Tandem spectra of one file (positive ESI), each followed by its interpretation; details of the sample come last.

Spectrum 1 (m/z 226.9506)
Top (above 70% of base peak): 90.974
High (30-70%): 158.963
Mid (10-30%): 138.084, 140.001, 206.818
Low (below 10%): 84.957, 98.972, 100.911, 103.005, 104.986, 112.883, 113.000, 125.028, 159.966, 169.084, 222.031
Reads as inorganic or metal-containing ion. It comes off at 0.3 min.

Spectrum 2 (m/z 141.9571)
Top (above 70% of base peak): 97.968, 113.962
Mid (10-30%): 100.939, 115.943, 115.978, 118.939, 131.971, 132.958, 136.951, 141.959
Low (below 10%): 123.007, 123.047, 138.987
Reads as inorganic or metal-containing ion. It comes off at 0.5 min.

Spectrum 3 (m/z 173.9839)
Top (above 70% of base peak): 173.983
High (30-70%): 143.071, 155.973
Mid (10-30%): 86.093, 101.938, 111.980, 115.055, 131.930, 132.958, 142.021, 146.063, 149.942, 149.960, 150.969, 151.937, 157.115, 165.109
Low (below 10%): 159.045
Reads as inorganic or metal-containing ion. A better scan would help confirm this. It comes off at 1.5 min.

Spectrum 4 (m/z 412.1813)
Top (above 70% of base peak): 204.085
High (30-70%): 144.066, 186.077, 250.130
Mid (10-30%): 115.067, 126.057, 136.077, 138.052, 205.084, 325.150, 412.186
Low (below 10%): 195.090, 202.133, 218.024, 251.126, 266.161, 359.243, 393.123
Ion formula C16H30NO11+; adduct and structure open. A better scan would help confirm this. It comes off at 1.6 min.

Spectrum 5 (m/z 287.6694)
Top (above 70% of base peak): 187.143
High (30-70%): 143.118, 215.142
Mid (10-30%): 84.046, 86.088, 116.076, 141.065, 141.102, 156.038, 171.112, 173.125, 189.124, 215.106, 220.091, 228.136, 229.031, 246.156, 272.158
Formula: undetermined. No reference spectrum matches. It comes off at 1.7 min.

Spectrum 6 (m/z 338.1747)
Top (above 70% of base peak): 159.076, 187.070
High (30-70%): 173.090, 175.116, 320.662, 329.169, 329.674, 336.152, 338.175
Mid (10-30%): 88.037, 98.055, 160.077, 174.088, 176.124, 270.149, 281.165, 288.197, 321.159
Tentative composition C21H24NO3+. Some main peaks are unassigned, so the spectrum may be mixed. It comes off at 1.7 min.

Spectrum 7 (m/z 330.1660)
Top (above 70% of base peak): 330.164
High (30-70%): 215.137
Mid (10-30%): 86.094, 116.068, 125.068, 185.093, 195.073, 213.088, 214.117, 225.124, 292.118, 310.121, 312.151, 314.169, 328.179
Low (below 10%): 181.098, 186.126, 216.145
Tentative composition C14H24N3O6+. It comes off at 1.7 min.

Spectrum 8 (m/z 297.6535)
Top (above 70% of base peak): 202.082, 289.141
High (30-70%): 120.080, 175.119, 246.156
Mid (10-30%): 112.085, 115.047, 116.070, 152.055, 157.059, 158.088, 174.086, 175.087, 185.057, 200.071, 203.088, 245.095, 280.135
Formula: undetermined. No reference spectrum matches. It comes off at 1.8 min.

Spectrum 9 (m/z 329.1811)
Top (above 70% of base peak): 186.124 [C8H16N3O2+], 214.117 [C9H16N3O3+]
High (30-70%): 86.095 [C5H12N+], 116.069, 327.680
Mid (10-30%): 87.054, 115.057, 147.110, 167.083 [C8H11N2O2+], 215.105 [C12H13N3O+•], 216.044, 239.053, 312.157 [C14H22N3O5+ (NH3 lost)], 316.898, 322.162, 327.119, 327.174, 329.184 [C14H25N4O5+ (precursor)]
Ion C14H25N4O5+, likely [M+H]+ of C14H24N4O5; structure open. A better scan would help confirm this. It comes off at 1.8 min.

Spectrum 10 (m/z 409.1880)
Top (above 70% of base peak): 188.068 [C9H8N4O+•], 205.097 [C11H13N2O2+]
Mid (10-30%): 146.058, 166.070, 206.101
Low (below 10%): 118.061 [C3H8N3O2+], 132.854, 159.090 [C10H11N2+], 167.074, 189.072, 209.085, 217.097 [C12H13N2O2+], 245.110, 365.182, 389.202, 406.783, 407.249, 409.193
Tentative composition C22H25N4O4+. It comes off at 1.9 min.

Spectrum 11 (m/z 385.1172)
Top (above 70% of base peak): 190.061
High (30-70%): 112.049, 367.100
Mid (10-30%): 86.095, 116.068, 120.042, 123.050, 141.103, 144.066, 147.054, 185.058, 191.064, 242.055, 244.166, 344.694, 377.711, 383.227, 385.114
Small ions: 144.066 C6H10NO3+, 141.103 C7H13N2O+, 86.095 C5H12N+. Formula: undetermined. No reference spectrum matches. It comes off at 1.9 min.

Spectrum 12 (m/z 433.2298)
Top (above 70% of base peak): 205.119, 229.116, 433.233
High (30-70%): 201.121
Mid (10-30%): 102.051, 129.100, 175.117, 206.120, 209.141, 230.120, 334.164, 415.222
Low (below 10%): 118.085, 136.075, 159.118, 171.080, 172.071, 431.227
Small ions: 172.071 C6H10N3O3+, 159.118 C12H15+, 118.085 C5H12NO2+. Formula: undetermined. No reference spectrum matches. It comes off at 1.9 min.

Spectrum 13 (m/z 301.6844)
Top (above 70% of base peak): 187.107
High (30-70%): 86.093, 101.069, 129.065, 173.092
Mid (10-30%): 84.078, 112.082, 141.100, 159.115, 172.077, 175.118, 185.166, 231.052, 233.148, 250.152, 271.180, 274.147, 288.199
Formula: undetermined. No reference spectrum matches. It comes off at 2.0 min.

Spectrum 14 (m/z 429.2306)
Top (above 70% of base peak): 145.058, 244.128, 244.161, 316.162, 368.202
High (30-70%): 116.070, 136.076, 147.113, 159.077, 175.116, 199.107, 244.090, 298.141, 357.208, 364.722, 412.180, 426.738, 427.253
Tentative composition C19H33N4O7+. A better scan would help confirm this. It comes off at 2.0 min.

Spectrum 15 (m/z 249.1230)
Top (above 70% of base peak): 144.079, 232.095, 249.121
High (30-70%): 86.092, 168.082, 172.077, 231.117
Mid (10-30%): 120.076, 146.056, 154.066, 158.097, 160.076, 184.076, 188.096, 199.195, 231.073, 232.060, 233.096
Ion C13H17N2O3+, likely [M+H]+ of C13H16N2O3; structure open. It comes off at 2.0 min.

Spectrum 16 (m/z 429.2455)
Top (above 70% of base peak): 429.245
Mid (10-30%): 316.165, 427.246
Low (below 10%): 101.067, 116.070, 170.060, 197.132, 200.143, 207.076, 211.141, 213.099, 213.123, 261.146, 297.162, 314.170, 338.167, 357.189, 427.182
Small ions: 116.070 C5H10NO2+. Formula: undetermined. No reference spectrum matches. It comes off at 2.0 min.

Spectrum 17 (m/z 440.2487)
Top (above 70% of base peak): 440.248 [C20H34N5O6+ (precursor)]
High (30-70%): 116.067, 227.103 [C10H15N2O4+]
Mid (10-30%): 87.051, 120.079, 167.082 [C8H11N2O2+], 181.132 [C8H15N5+•], 199.143 [C10H19N2O2+], 211.145 [C11H19N2O2+], 212.102 [C9H14N3O3+], 213.089 [C12H11N3O+•], 213.123 [C10H17N2O3+], 229.118 [C10H17N2O4+], 230.113 [C9H16N3O4+], 300.192 [C14H26N3O4+], 325.188, 328.182
Low (below 10%): 201.123 [C9H17N2O3+]
Ion C20H34N5O6+, likely [M+H]+ of C20H33N5O6; structure open. It comes off at 2.1 min.

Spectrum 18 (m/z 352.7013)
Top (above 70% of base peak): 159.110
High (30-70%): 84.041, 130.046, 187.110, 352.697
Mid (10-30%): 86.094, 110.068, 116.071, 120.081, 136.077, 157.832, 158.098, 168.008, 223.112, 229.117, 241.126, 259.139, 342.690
Small ions: 120.081 C8H10N+, 116.071 C5H10NO2+. Formula: undetermined. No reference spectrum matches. It comes off at 2.1 min.

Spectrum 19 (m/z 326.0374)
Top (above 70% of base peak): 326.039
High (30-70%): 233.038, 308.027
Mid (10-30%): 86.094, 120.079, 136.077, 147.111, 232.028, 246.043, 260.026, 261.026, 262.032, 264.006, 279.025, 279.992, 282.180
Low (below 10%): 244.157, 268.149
[M+H]+ of C11H11N5O3S2, probably Urothion, CSc1c(C(O)CO)sc2nc3nc(N)[nH]c(=O)c3nc12. It comes off at 2.1 min.

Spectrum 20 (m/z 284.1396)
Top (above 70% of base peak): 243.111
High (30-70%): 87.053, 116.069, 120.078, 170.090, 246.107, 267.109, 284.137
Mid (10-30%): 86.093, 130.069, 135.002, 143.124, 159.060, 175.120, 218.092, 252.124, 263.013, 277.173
Tentative composition C16H18N3O2+. Some main peaks are unassigned, so the spectrum may be mixed. It comes off at 2.2 min.

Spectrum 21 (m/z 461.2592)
Top (above 70% of base peak): 461.260 [C20H37N4O8+ (precursor)]
High (30-70%): 136.078, 197.125 [C5H17N4O4+], 229.151, 247.126
Mid (10-30%): 116.068, 127.084, 187.105, 199.107 [C9H15N2O3+], 201.122 [C9H17N2O3+], 217.117 [C9H17N2O4+], 218.112 [C8H16N3O4+], 221.070 [C14H9N2O+], 229.112, 249.086 [C12H13N2O4+], 329.182 [C14H25N4O5+], 423.244 [C17H35N4O8+ (C3H2 lost)], 459.229
Ion C20H37N4O8+, likely [M+H]+ of C20H36N4O8; structure open. A better scan would help confirm this. It comes off at 2.2 min.

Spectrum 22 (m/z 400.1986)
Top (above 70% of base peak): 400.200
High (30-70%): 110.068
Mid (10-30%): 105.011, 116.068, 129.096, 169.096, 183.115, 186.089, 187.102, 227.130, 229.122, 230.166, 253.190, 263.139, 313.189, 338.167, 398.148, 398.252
Tentative composition C20H26N5O4+. A better scan would help confirm this. It comes off at 2.2 min.

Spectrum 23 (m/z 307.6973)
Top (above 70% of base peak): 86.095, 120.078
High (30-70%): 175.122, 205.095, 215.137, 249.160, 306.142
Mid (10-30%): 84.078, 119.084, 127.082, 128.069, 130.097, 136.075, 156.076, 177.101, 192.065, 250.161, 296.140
Formula: undetermined. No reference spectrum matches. It comes off at 2.3 min.

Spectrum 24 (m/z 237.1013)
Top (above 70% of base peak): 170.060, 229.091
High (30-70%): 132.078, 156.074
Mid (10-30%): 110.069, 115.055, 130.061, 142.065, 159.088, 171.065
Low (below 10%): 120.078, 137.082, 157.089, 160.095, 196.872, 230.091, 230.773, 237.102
Small ions: 142.065 C10H8N+, 115.055 C9H7+. Formula: undetermined. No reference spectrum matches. It comes off at 2.4 min.

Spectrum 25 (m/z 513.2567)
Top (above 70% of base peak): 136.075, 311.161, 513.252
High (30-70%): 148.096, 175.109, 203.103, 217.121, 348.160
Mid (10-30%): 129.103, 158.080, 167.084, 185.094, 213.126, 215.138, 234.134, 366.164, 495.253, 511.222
Small ions: 148.096 C6H14NO3+, 129.103 C6H13N2O+. Formula: undetermined. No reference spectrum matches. It comes off at 2.4 min.

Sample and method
Species: Mus musculus
Acquired on: maXis
Preparation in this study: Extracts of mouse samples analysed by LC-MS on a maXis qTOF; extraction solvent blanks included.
Genotype: Iga knockout
Model: MUP-uPA
Project: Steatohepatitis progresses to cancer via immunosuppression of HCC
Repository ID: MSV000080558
